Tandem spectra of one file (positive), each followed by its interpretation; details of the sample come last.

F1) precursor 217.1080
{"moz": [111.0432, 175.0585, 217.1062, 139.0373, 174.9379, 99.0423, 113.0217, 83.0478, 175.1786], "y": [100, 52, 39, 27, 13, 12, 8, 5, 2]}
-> Best ion formula, uncertain: C10H17O5+. Estimated probability 0.60. Retention 2.3 min.
Annotated peaks: 83.0478: C5H7O+; 111.0432: C6H7O2+; 113.0217: C5H5O3+; 139.0373: C7H7O3+ (C3H10O2 lost); 175.0585: C7H11O5+ (C3H6 lost); 217.1062: C10H17O5+ (precursor)

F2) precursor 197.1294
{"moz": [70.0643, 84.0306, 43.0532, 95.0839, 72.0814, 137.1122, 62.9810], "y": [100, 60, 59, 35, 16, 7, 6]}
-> C10H17N2O2+; most likely C10H16N2O2 as [M+H]+. No structure assigned. Estimated probability 0.70. Retention 2.3 min.
Annotated peaks: 43.0532: C3H7+; 70.0643: C4H8N+; 95.0839: C7H11+

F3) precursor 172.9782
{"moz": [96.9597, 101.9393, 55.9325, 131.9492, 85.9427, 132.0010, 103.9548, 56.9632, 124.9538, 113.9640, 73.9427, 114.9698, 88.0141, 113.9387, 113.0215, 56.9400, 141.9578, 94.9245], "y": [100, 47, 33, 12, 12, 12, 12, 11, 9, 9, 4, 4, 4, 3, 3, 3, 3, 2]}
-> Reads as inorganic or metal-containing ion. Estimated probability 0.80. Retention 2.4 min.

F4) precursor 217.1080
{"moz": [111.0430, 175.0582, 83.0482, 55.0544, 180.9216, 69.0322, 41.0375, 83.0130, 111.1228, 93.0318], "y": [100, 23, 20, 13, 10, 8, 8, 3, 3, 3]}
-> Best ion formula, uncertain: C10H17O5+. Estimated probability 0.60. Retention 2.3 min.
Annotated peaks: 41.0375: C3H5+; 55.0544: C4H7+; 69.0322: C4H5O+; 83.0482: C5H7O+; 111.0430: C6H7O2+; 175.0582: C7H11O5+ (C3H6 lost)

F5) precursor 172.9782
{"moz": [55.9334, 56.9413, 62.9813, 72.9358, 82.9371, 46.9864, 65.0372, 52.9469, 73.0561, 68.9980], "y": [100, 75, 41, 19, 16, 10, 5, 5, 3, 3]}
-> Reads as inorganic or metal-containing ion. Estimated probability 0.80. Retention 2.4 min.

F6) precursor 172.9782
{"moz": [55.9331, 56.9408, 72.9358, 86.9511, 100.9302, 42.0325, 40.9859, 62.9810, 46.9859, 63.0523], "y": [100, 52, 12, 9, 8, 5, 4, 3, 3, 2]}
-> Reads as inorganic or metal-containing ion. Estimated probability 0.80. Retention 2.3 min.

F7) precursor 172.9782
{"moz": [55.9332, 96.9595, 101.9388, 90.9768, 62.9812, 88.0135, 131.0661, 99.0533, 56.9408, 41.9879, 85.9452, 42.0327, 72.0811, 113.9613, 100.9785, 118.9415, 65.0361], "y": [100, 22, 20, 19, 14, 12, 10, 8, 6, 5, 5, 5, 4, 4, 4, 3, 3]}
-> Reads as inorganic or metal-containing ion. Estimated probability 0.80. Retention 2.3 min.

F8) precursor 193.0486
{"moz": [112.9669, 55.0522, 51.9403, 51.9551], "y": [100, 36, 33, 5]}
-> Best ion formula, uncertain: C8H10NaO4+. This ion alone may not settle the call. Some main peaks are unassigned, so the spectrum may be mixed. Retention 2.4 min.

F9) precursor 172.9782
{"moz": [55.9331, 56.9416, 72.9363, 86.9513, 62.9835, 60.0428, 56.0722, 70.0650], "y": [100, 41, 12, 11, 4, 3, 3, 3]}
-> Reads as inorganic or metal-containing ion. Estimated probability 0.80. Retention 2.3 min.

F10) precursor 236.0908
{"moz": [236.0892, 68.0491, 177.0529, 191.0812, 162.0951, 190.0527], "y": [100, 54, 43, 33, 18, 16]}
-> Best ion formula, uncertain: C10H15NNaO4+. Estimated probability 0.54. Retention 2.4 min.
Candidates for C10H15NO4 [M+Na]+, with the chance of each: 0.13 kainic acid, C=C(C)C1CNC(C(=O)O)C1CC(=O)O; 0.87 not listed
Annotated peaks: 68.0491: C4H6N+; 177.0529: C10H9O3+ (H6NNaO lost); 236.0892: C10H15NNaO4+ (precursor)

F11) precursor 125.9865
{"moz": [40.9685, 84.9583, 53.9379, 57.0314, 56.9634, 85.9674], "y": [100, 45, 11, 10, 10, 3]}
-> Reads as inorganic or metal-containing ion. Estimated probability 0.80. Retention 2.3 min.

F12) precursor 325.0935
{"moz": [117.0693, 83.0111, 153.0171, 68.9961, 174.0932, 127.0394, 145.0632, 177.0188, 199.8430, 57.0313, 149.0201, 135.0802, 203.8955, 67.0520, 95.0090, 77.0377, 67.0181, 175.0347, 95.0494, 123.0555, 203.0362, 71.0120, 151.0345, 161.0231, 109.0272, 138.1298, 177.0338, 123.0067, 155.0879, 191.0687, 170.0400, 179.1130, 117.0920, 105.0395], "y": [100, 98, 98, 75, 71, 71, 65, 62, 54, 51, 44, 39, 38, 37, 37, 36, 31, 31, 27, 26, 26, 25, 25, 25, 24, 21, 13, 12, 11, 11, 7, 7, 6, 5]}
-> Best ion formula, uncertain: C15H17O8+. Retention 2.3 min.

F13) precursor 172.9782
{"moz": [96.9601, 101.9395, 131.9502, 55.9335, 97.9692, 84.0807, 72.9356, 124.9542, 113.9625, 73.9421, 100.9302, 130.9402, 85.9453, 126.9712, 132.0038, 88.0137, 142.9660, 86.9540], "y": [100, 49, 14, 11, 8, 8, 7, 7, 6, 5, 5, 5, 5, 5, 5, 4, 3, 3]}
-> Reads as inorganic or metal-containing ion. Estimated probability 0.80. Retention 2.4 min.

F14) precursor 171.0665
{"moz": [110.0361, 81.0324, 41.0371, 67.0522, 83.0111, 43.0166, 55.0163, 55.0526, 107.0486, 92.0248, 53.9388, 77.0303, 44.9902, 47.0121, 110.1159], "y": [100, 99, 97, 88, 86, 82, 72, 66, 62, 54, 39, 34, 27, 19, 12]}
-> Best ion formula, uncertain: C8H11O4+. Retention 2.4 min.

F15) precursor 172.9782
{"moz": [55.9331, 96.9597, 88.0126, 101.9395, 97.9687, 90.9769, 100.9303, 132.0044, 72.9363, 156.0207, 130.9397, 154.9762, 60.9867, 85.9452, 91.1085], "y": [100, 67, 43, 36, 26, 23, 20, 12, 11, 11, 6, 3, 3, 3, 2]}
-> Reads as inorganic or metal-containing ion. Estimated probability 0.80. Retention 2.4 min.

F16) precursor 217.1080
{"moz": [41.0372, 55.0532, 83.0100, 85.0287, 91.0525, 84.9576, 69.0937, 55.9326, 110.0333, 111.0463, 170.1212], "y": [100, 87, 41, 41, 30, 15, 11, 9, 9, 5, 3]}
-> Composition C10H17O5+; not identified further. This scan alone may not settle the call. Retention 2.3 min.

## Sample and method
Organism: Aspergillus parvulus
Acquired on: 6545 Q-TOF LC/MS
Strain: IBT 22039
Medium: malt extract autolysate agar
Setting: agar plate screening
Study: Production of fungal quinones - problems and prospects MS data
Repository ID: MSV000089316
